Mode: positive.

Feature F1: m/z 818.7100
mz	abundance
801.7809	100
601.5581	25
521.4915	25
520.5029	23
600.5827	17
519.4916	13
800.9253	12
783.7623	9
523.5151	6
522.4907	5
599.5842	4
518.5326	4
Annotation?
Ion formula probably C51H94NO6+. What was isolated is the M+2 isotope of that ion. Retention time: 26.2 min.

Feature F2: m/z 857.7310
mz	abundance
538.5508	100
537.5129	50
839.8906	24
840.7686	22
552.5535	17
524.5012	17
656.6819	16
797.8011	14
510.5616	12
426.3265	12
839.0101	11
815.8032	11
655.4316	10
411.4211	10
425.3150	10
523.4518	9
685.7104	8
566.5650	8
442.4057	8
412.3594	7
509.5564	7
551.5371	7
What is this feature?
Ion formula probably C53H97N2O6+. Another ion of the same compound would help confirm this. Retention time: 26.3 min.

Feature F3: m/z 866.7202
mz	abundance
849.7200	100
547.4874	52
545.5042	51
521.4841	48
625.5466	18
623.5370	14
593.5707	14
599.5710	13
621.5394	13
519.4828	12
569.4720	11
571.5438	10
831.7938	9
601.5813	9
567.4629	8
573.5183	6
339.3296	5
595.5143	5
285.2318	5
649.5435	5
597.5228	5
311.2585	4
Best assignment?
Ion formula probably C55H96NO6+. (p = 0.82). Retention time: 26.3 min.
Peak assignments: 849.7200 = C55H95NO5+•; 623.5370 = C42H71O3+; 597.5228 = C40H69O3+; 571.5438 = C39H71O2+; 547.4874 = C39H63O+

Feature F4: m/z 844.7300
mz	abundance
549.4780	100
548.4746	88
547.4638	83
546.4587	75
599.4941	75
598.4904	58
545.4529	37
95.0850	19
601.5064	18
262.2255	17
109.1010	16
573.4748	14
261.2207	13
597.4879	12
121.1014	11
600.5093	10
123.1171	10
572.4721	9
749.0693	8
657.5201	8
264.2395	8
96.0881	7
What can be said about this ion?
Ion formula probably C53H96NO6+. What was isolated is the M+2 isotope of that ion. Retention time: 26.4 min.

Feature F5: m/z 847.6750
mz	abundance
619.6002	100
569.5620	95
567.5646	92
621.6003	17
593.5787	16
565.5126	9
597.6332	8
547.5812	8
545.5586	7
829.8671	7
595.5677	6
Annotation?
Likely formula C53H92O6 ([M+Na]+, ion C53H92NaO6+). A better scan would help confirm this. (p = 0.91). Retention time: 26.4 min.
Peak assignments: 597.6332 = C43H81+; 547.5812 = C38H75O+

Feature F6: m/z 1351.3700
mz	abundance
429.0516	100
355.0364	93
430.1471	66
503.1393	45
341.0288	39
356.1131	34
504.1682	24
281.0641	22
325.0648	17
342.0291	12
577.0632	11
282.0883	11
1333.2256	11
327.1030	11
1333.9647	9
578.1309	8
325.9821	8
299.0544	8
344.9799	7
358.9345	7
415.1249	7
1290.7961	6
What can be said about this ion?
Likely siloxane background ion. A better scan would help confirm this. (p = 0.93). Retention time: 26.5 min.

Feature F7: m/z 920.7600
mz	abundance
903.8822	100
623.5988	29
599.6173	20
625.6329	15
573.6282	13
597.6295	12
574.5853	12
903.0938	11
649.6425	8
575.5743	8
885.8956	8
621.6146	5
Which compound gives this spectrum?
Ion formula C59H100NO6+; adduct and structure open. What was isolated is the M+2 isotope of that ion. Retention time: 26.6 min.

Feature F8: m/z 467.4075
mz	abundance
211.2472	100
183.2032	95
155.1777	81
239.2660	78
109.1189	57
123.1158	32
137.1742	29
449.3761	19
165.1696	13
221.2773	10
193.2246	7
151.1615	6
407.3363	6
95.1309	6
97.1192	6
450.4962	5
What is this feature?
Ion formula probably C29H55O4+. A better scan would help confirm this. Retention time: 26.7 min.

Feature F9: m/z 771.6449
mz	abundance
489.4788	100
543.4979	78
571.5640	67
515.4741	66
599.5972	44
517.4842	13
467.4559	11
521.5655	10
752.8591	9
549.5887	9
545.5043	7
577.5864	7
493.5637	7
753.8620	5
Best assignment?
Ion formula C47H88NaO6+; adduct and structure open. A better scan would help confirm this. (p = 0.95). Retention time: 26.7 min.
Peak assignments: 599.5972 = C38H79O4+; 571.5640 = C36H75O4+; 543.4979 = C33H67O5+; 521.5655 = C36H73O+

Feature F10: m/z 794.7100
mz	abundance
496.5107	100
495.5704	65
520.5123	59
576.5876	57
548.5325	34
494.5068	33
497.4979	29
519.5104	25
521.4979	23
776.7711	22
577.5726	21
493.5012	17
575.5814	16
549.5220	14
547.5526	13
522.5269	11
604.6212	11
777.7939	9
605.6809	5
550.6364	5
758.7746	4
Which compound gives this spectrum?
Ion formula probably C49H94NO6+. What was isolated is the M+2 isotope of that ion. Retention time: 26.7 min.

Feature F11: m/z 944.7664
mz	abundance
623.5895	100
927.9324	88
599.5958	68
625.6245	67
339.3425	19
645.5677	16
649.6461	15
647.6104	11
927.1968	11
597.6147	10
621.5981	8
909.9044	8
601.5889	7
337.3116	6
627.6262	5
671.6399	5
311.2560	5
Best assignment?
Ion formula probably C61H102NO6+. Retention time: 26.7 min.

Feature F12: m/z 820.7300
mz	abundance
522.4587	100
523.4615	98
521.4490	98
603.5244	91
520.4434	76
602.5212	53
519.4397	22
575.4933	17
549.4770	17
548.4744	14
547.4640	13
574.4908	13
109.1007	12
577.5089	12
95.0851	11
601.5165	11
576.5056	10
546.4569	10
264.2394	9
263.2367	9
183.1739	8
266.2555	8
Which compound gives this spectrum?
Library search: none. No formula scored well. Fragments with one fitting formula: 109.1007 C8H13+, 95.0851 C7H11+. Retention time: 26.7 min.

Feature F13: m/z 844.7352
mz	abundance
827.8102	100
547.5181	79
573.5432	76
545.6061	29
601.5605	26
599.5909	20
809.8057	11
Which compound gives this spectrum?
Ion formula probably C53H98NO6+. Retention time: 26.8 min.

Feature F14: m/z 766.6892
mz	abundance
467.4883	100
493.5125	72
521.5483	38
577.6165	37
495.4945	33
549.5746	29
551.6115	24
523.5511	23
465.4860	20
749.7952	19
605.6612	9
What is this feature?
Ion formula C47H92NO6+; adduct and structure open. A better scan would help confirm this. Retention time: 26.8 min.

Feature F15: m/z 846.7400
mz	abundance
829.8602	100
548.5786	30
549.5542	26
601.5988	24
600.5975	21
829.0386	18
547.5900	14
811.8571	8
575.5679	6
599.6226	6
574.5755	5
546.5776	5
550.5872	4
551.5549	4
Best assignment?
Ion formula probably C53H98NO6+. What was isolated is the M+2 isotope of that ion. Retention time: 26.8 min.

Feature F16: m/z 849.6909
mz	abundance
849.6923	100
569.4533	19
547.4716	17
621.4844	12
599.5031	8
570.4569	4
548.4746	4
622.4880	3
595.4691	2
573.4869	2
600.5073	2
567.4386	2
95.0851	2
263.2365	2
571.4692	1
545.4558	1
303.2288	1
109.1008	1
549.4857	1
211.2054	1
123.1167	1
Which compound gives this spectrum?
Ion formula probably C53H94NaO6+. Retention time: 26.8 min.
Peak assignments: 849.6923 = C53H94NaO6+ (precursor); 621.4844 = C39H66NaO4+; 599.5031 = C39H67O4+; 573.4869 = C37H65O4+; 547.4716 = C35H63O4+; 545.4558 = C35H61O4+; 303.2288 = C18H32NaO2+; 263.2365 = C18H31O+; 211.2054 = C14H27O+; 123.1167 = C9H15+; 109.1008 = C8H13+; 95.0851 = C7H11+

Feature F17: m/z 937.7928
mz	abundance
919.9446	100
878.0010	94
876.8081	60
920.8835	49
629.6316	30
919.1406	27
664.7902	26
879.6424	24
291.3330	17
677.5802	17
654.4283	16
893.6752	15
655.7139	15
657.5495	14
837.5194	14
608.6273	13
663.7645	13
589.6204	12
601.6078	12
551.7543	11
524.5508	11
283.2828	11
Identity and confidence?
Ion formula probably C59H105N2O6+. Another ion of the same compound would help confirm this. Retention time: 26.9 min.

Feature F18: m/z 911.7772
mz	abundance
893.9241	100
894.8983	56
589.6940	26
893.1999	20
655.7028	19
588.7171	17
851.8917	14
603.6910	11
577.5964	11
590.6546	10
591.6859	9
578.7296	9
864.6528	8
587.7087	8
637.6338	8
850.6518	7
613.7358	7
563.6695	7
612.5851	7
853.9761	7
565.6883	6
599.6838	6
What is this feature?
Ion formula probably C57H103N2O6+. Another ion of the same compound would help confirm this. Retention time: 26.9 min.

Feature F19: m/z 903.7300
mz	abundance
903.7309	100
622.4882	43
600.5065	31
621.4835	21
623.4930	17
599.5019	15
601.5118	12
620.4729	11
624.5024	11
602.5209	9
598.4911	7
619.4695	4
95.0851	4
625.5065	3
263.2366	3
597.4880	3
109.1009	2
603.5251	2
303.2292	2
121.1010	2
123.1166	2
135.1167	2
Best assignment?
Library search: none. No formula scored well. Fragments with one fitting formula: 121.1010 C9H13+, 109.1009 C8H13+, 95.0851 C7H11+. Retention time: 26.9 min.

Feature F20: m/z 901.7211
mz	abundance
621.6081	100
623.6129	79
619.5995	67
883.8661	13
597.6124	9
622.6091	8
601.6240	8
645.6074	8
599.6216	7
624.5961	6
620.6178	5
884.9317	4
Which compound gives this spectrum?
Ion formula C57H98NaO6+; adduct and structure open. Likely class: Glycerolipids. A better scan would help confirm this. (p = 0.96). Retention time: 27.0 min.
Peak assignments: 623.6129 = C44H79O+; 601.6240 = C40H82NaO+

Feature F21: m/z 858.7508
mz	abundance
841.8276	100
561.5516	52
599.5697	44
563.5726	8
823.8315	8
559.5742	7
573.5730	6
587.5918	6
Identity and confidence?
Ion formula probably C54H100NO6+. Much of the strong signal is not assigned to this ion. Retention time: 27.1 min.

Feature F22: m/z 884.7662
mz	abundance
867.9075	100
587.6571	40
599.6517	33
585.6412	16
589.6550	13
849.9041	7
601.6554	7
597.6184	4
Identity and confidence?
Ion formula probably C56H102NO6+. Retention time: 27.1 min.

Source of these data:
MS platform: LTQ Velos ETD
Method: LC-MS/MS lipidomics, positive mode
Run type: pooled QC
Title: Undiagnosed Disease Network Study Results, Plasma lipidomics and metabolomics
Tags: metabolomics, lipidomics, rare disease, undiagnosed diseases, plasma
